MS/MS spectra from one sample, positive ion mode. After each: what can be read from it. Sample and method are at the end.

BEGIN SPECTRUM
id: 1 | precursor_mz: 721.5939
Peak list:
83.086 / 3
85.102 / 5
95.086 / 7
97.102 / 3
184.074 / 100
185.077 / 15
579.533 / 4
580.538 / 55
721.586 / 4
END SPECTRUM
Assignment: Likely formula C40H82NO7P ([M+H]+, ion C40H83NO7P+). The selected precursor is its M+1 isotope peak. The spectrum may be mixed. RT = 10.8 min CE 25.

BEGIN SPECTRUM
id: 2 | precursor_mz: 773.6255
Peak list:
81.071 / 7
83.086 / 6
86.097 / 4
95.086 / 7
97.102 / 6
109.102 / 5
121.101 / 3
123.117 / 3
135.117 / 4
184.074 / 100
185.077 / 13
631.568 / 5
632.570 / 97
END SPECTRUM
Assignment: [M+H]+ of PC O-36:2, C44H86NO7P. The selected precursor is its M+1 isotope peak. The spectrum may be mixed. RT = 10.9 min CE 25.

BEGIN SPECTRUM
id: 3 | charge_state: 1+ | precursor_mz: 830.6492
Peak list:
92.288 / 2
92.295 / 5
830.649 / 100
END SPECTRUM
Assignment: Ion formula C48H89NNaO8+; adduct and structure open. This ion alone may not settle the call. RT = 11.0 min CE 25.

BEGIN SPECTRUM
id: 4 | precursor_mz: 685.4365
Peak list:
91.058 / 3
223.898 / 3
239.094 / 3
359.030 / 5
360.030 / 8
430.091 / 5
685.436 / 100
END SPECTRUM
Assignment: Ion formula C42H63NaO4P+; adduct and structure open. This ion alone may not settle the call. RT = 11.1 min CE 25.

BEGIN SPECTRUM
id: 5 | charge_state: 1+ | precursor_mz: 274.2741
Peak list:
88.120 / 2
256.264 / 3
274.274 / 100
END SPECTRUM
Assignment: Best ion formula, uncertain: C16H36NO2+. A better scan would help confirm this. RT = 11.1 min CE 25.

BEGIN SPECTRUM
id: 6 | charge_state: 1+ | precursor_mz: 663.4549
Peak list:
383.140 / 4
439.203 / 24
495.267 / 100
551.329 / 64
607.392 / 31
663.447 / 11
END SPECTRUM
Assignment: Likely Tris(2,4-di-tert-butylphenyl)phosphate, CC(C)(C)c1ccc(OP(=O)(Oc2ccc(C(C)(C)C)cc2C(C)(C)C)Oc2ccc(C(C)(C)C)cc2C(C)(C)C)c(C(C)(C)C)c1 (C42H63O4P, [M+H]+). RT = 11.1 min CE 25.

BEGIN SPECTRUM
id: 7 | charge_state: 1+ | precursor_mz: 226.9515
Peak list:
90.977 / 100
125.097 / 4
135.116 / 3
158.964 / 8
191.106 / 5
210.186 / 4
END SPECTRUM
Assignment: Likely salt cluster ion: C3HO4F3Na3+. RT = 11.1 min CE 25.

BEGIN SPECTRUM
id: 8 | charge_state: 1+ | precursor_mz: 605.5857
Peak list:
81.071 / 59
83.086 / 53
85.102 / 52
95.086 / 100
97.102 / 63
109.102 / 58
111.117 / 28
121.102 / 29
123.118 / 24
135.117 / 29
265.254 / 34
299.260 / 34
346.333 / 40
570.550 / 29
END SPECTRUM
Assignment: By mass alone: 135.117 C10H15+, 123.118 C9H15+, 121.102 C9H13+, 111.117 C8H15+, 109.102 C8H13+, 97.102 C7H13+, 95.086 C7H11+, 85.102 C6H13+, 83.086 C6H11+, 81.071 C6H9+. Formula candidates: C40H77O3+, score 0.50. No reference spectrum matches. RT = 11.1 min CE 25.

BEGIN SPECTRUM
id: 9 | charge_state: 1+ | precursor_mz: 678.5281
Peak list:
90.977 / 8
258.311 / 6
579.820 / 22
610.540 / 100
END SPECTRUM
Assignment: Likely inorganic or metal-containing ion. RT = 11.1 min CE 25.

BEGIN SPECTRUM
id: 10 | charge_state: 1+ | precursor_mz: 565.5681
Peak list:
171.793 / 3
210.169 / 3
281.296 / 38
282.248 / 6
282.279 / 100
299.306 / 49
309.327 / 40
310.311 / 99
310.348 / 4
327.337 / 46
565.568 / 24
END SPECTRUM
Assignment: Ion formula C36H73N2O2+; adduct and structure open. RT = 11.2 min CE 25.

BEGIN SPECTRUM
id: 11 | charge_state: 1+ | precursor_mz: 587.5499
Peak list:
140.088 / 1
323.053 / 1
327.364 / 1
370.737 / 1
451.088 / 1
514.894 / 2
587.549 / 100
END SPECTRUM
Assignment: Ion formula C36H72N2NaO2+; adduct and structure open. This ion alone may not settle the call. RT = 11.2 min CE 25.

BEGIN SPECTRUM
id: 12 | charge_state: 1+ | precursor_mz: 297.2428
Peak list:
79.055 / 13 [C6H7+]
81.071 / 26 [C6H9+]
83.086 / 22 [C6H11+]
95.086 / 41 [C7H11+]
109.102 / 25 [C8H13+]
121.101 / 26 [C9H13+]
131.086 / 14 [C10H11+]
141.127 / 16
169.159 / 16 [C11H21O+]
183.175 / 24 [C12H23O+]
243.209 / 15
261.222 / 29
279.232 / 100
297.242 / 19 [C18H33O3+ precursor]
END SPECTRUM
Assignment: Ion formula C18H33O3+; adduct and structure open. RT = 11.2 min CE 25.

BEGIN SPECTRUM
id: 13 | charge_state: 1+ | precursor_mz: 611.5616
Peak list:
75.045 / 100 [C3H7O2+]
81.071 / 42 [C6H9+]
82.999 / 21
83.086 / 29 [C6H11+]
85.102 / 98 [C6H13+]
95.086 / 60 [C7H11+]
97.102 / 30 [C7H13+]
104.985 / 31
123.118 / 34 [C9H15+]
135.023 / 25
141.833 / 28
169.096 / 25
297.769 / 28
356.069 / 33
END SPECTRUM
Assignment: Likely formula C38H74O5 ([M+H]+, ion C38H75O5+). RT = 11.5 min CE 25.

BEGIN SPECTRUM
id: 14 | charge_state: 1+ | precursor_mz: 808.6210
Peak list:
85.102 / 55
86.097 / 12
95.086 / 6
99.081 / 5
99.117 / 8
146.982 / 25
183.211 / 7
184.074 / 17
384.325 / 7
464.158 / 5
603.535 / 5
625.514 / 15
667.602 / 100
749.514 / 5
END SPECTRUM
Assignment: By mass alone: 99.117 C7H15+, 95.086 C7H11+, 86.097 C5H12N+, 85.102 C6H13+. No formula scored well. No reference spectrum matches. RT = 11.5 min CE 25.

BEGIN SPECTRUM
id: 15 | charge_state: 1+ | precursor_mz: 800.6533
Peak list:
86.097 / 4
184.074 / 100 [C5H15NO4P+]
END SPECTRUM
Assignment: Probably PC O-38:2, C46H90NO7P, as [M+H]+. RT = 11.6 min CE 25.

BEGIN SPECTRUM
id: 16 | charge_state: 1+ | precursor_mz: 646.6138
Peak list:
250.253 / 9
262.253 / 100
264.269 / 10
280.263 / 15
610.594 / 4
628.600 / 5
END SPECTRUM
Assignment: Ion formula C42H80NO3+; adduct and structure open. RT = 12.0 min CE 25.

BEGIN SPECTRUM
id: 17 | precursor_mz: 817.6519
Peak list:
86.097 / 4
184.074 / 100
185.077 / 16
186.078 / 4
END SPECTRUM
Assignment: [M+H]+ of PC 38:1, C46H90NO8P. The selected precursor is its M+1 isotope peak. RT = 12.0 min CE 25.

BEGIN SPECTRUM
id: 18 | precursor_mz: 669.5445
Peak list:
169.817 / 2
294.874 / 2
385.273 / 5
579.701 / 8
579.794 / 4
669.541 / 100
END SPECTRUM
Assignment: Likely inorganic or metal-containing ion. The spectrum may be mixed. RT = 12.2 min CE 25.

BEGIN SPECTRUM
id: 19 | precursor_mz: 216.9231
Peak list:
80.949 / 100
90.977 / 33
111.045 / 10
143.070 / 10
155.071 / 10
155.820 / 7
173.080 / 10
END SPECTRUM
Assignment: Likely salt cluster ion: C2H2O4ClNa4+. RT = 12.2 min CE 25.

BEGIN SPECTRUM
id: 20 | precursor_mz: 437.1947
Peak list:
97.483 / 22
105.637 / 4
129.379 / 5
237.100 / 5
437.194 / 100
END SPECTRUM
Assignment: Best ion formula, uncertain: C24H30NaO6+. This ion alone may not settle the call. RT = 12.3 min CE 25.

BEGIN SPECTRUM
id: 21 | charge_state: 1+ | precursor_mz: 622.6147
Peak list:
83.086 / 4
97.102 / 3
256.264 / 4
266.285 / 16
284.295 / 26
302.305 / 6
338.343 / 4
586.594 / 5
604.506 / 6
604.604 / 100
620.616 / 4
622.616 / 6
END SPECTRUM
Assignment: Ion formula C40H80NO3+; adduct and structure open. RT = 12.3 min CE 25.

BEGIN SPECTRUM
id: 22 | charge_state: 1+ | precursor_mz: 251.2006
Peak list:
81.071 / 10 [C6H9+]
95.086 / 14 [C7H11+]
97.066 / 13 [C6H9O+]
107.086 / 14 [C8H11+]
109.102 / 18 [C8H13+]
119.086 / 13 [C9H11+]
121.102 / 14 [C9H13+]
133.102 / 15 [C10H13+]
135.117 / 13 [C10H15+]
215.180 / 20 [C16H23+ (loss of 2 H2O)]
223.977 / 26
233.190 / 22 [C16H25O+ (loss of H2O)]
241.988 / 100
251.201 / 83 [C16H27O2+ precursor]
END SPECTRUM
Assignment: Ion formula C16H27O2+; adduct and structure open. RT = 12.3 min CE 25.

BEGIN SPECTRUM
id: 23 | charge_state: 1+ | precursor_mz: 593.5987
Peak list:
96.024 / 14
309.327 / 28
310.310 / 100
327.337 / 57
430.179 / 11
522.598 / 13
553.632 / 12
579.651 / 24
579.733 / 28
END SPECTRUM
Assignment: Ion formula C38H77N2O2+; adduct and structure open. A better scan would help confirm this. RT = 12.4 min CE 25.

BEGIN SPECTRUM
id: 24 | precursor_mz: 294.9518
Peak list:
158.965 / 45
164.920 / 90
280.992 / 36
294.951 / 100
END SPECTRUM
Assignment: Likely inorganic or metal-containing ion. A better scan would help confirm this. RT = 12.4 min CE 25.

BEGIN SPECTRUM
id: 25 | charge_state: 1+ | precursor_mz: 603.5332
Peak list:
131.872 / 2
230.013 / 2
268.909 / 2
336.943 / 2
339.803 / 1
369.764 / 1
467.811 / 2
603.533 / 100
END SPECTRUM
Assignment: Likely inorganic or metal-containing ion. RT = 12.6 min CE 25.

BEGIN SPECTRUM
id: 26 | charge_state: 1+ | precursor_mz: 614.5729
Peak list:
89.060 / 98
90.953 / 24
133.086 / 100
313.273 / 91
325.856 / 26
341.304 / 95
579.537 / 43 [C37H71O4+ (loss of H2O + NH3)]
END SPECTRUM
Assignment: Best ion formula, uncertain: C37H76NO5+. RT = 12.7 min CE 25.

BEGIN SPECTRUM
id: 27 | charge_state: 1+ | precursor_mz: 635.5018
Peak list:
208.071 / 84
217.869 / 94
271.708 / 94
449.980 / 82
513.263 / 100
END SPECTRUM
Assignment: Ion formula C37H72KO5+; adduct and structure open. This ion alone may not settle the call. Much of the strong signal is not assigned to this ion. RT = 12.8 min CE 25.

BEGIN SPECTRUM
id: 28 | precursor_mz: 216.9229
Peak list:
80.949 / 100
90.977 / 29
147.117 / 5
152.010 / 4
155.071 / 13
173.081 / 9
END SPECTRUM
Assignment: Likely salt cluster ion: C2H2O4ClNa4+. RT = 12.9 min CE 25.

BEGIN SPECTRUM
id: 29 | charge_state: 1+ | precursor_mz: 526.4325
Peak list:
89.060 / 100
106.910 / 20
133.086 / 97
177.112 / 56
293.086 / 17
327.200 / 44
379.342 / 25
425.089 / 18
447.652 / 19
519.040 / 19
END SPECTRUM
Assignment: Best ion formula, uncertain: C27H60NO8+. This spectrum alone may not be enough to confirm it. RT = 12.9 min CE 25.

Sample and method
Organism: Homo sapiens
Instrument: Thermo Q Exactive Orbitrap
This injection: a blank or control run
Medium: DMEM with 10% fetal bovine serum
Strain: RCC4
Material: renal cancer cells
Genotype: control shRNA (shNC)
Extract: methanol-chloroform lipid extraction
Method: positive ion mode
Project: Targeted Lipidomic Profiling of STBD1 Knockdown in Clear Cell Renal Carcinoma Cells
